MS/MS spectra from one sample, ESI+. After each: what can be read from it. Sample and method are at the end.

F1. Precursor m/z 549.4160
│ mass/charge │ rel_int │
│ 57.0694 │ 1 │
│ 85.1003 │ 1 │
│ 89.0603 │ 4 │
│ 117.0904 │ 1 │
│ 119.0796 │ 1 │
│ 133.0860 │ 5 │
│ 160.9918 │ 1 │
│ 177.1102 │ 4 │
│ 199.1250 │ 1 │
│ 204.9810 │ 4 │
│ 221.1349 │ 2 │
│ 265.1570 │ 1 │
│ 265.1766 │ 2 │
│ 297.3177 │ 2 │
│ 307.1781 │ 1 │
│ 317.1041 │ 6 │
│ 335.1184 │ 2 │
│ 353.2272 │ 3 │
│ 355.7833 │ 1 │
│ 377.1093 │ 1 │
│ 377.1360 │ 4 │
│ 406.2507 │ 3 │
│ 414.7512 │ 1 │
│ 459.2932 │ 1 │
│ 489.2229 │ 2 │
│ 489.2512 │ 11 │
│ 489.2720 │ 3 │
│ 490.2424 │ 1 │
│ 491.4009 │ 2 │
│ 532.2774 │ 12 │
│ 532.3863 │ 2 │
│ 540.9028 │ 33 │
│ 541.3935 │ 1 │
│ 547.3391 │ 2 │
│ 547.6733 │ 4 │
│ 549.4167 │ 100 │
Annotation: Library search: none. No formula scored well. Small ions: 133.0860 C6H13O3+, 89.0603 C4H9O2+. tR 221 s.

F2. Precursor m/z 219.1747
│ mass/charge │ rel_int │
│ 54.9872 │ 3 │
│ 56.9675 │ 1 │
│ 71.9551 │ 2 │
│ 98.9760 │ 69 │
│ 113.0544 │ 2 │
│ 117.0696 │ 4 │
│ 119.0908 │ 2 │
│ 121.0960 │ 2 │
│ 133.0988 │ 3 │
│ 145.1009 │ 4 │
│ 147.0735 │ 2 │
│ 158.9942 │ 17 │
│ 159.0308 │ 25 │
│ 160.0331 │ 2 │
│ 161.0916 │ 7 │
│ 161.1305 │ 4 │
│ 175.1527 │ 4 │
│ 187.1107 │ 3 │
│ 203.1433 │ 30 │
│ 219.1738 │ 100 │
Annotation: Ion formula probably C15H23O+. This spectrum alone may not be enough to confirm it. tR 154 s.

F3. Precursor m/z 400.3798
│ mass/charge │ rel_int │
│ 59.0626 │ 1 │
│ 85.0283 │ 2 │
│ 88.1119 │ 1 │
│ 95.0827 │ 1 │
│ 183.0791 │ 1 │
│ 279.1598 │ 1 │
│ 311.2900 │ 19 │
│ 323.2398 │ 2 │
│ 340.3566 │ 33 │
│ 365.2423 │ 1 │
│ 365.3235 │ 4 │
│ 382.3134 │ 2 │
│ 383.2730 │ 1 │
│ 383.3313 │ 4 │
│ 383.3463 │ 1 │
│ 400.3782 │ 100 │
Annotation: The ion is C24H50NO3+. A better scan would help confirm this. Estimated probability 0.93. tR 192 s.

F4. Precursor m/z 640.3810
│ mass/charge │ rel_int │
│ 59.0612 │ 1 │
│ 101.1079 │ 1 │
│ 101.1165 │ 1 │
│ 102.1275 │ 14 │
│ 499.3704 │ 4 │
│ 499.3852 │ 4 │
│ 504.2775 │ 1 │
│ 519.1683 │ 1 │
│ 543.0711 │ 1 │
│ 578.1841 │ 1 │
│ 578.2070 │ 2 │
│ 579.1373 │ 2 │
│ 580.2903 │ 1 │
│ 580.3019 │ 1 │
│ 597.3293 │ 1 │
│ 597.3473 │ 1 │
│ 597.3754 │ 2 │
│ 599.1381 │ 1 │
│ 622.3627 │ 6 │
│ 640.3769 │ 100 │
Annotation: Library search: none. No formula scored well. Neutral losses: HNCO to 597.3754. Small ions: 102.1275 C6H16N+, 101.1079 C5H13N2+. tR 178 s.

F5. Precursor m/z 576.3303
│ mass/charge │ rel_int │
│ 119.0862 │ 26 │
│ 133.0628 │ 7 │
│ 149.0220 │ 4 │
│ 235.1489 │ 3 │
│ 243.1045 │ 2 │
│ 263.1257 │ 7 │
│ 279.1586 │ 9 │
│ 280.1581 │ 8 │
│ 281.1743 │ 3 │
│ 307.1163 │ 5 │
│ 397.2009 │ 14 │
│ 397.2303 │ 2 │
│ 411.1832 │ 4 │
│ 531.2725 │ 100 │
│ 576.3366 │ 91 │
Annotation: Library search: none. No formula scored well. Neutral losses: C2H7N to 531.2725. Small ions: 119.0862 C9H11+. tR 213 s.

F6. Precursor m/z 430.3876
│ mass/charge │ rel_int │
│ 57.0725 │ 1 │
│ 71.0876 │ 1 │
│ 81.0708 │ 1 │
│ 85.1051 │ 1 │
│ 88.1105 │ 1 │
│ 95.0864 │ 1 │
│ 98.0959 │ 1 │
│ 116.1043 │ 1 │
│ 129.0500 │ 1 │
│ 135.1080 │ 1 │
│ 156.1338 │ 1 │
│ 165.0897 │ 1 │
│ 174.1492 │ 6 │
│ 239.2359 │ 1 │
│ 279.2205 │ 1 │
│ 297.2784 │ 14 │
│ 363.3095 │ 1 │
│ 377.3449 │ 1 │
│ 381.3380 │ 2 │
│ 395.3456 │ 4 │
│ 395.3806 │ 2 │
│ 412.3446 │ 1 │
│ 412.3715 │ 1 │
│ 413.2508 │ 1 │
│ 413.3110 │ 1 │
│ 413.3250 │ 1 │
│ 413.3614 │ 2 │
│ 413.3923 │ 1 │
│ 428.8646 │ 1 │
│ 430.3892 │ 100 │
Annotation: Ion formula probably C25H52NO4+. A better scan would help confirm this. Estimated probability 0.76. tR 235 s.

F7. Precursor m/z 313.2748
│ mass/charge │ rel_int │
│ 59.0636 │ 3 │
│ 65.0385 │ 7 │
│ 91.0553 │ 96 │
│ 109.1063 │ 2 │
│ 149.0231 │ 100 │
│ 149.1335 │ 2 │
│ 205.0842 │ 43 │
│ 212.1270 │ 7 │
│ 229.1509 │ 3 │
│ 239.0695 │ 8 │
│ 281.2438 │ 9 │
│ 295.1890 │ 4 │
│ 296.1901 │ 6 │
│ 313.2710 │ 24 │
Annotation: Ion formula probably C19H37O3+. May be an in-source fragment. tR 187 s.

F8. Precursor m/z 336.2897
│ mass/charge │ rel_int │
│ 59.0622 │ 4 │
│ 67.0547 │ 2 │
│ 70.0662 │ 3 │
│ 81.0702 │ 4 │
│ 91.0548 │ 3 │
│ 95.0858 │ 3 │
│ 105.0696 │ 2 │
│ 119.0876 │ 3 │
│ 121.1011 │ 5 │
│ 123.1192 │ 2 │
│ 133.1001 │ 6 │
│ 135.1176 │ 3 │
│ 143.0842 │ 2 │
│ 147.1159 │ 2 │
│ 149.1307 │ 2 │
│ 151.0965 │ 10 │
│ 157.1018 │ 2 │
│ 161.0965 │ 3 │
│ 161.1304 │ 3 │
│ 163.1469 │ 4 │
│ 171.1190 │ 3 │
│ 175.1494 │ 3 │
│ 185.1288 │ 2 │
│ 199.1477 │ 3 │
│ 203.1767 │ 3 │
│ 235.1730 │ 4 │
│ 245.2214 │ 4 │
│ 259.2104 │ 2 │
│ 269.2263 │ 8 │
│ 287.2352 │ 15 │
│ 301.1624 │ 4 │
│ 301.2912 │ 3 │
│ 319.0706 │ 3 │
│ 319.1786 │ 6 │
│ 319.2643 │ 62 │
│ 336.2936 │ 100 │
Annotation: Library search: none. Tentative formulas, best first: C21H38NO2+, score 0.85. If C21H38NO2+: fragment formulas: 319.2643 C21H35O2+, 287.2352 C20H31O+, 269.2263 C20H29+, 133.1001 C10H13+. tR 242 s.

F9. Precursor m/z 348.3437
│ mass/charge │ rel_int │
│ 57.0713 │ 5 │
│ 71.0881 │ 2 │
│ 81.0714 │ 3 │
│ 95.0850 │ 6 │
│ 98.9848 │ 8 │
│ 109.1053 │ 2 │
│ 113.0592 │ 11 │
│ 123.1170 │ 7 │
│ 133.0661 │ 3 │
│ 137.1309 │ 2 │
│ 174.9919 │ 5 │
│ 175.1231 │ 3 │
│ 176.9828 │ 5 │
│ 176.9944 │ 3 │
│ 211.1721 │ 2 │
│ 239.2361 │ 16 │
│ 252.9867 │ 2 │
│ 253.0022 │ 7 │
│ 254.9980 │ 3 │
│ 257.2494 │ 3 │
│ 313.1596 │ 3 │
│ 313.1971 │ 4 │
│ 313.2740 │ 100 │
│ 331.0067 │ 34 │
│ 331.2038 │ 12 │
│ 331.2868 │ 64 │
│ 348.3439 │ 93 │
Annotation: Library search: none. No formula scored well. Small ions: 123.1170 C9H15+, 95.0850 C7H11+. tR 167 s.

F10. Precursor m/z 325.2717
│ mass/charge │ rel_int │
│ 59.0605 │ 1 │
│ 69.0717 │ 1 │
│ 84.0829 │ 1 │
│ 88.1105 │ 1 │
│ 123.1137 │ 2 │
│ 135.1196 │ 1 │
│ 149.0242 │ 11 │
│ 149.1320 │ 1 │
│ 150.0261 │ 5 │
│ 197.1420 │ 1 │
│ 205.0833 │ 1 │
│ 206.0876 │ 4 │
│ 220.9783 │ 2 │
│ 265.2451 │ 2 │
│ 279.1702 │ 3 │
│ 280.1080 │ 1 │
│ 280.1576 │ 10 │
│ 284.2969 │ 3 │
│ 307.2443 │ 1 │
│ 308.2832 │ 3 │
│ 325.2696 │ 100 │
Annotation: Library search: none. No formula scored well. Small ions: 149.1320 C11H17+, 59.0605 C2H7N2+. tR 172 s.

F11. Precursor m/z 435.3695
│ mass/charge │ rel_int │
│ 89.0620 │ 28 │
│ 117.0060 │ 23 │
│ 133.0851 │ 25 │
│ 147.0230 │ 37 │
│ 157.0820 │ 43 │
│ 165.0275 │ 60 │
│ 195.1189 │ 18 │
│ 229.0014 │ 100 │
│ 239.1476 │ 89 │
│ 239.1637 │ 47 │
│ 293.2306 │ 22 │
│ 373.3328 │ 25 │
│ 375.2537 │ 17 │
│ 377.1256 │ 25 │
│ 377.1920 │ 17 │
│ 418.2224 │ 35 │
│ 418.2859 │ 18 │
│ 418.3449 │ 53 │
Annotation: Ion formula probably C24H51O6+. A better scan would help confirm this. tR 157 s.

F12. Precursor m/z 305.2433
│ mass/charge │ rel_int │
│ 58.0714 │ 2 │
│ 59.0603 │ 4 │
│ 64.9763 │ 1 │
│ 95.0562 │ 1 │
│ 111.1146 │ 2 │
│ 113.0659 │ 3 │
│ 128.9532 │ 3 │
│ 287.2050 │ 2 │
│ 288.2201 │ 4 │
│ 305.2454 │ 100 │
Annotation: Ion formula probably C15H33N2O4+. This ion alone may not settle the call. tR 187 s.

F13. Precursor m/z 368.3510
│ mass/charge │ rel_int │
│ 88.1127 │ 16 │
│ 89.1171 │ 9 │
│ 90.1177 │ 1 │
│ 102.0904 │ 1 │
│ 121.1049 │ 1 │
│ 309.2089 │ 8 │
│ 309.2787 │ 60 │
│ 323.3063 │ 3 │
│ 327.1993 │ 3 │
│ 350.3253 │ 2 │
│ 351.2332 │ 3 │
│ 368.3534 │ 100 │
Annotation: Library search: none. Tentative formulas, best first: C23H46NO2+, score 0.30. Small ions: 88.1127 C5H14N+. tR 167 s.

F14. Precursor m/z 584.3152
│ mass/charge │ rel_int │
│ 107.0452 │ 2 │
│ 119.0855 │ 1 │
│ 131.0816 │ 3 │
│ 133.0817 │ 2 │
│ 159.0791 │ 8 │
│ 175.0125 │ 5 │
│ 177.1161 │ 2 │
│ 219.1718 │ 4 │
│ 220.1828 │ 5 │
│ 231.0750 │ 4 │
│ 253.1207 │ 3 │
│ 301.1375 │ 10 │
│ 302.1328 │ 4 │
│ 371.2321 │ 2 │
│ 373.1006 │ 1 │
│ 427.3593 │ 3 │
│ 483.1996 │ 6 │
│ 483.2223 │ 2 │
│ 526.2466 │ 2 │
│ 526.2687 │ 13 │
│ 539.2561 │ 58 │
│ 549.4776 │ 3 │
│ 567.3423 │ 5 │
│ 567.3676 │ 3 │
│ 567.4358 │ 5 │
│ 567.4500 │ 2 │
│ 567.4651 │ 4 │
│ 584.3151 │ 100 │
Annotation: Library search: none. No formula scored well. Neutral losses: C2H7N to 539.2561. Small ions: 131.0816 C5H11N2O2+. tR 180 s.

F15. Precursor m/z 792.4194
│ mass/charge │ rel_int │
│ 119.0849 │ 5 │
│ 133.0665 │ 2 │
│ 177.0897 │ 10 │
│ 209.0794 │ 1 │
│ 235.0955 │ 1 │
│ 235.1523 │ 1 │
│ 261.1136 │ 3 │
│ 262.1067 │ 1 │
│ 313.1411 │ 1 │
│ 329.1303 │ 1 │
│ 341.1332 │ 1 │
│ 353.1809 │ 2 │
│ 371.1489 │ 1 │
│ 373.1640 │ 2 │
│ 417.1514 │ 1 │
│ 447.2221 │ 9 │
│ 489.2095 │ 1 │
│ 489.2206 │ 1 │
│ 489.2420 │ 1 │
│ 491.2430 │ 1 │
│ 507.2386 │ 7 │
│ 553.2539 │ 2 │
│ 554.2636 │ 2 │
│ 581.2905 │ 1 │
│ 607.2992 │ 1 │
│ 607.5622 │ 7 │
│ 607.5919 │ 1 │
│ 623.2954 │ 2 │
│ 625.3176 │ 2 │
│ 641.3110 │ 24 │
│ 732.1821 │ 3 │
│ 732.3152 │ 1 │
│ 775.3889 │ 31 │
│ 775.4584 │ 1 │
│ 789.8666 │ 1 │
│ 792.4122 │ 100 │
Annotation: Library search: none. No formula scored well. Neutral losses: NH3 to 775.3889. Small ions: 119.0849 C9H11+. tR 168 s.

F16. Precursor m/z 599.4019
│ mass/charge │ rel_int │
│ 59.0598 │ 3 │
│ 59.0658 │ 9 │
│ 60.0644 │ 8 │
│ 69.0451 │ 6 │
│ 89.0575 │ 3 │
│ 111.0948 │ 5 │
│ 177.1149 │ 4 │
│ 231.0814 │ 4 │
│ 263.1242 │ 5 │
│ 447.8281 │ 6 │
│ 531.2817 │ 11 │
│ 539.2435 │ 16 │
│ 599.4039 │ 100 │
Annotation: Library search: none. No formula scored well. Small ions: 69.0451 C3H5N2+, 59.0598 C2H7N2+. tR 173 s.

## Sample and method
Organism or sample type: Mus musculus
Time: 16 weeks of age
Treatment: high-fat diet plus streptozotocin
Material: sciatic nerve
Strain: C57BL/6
Study: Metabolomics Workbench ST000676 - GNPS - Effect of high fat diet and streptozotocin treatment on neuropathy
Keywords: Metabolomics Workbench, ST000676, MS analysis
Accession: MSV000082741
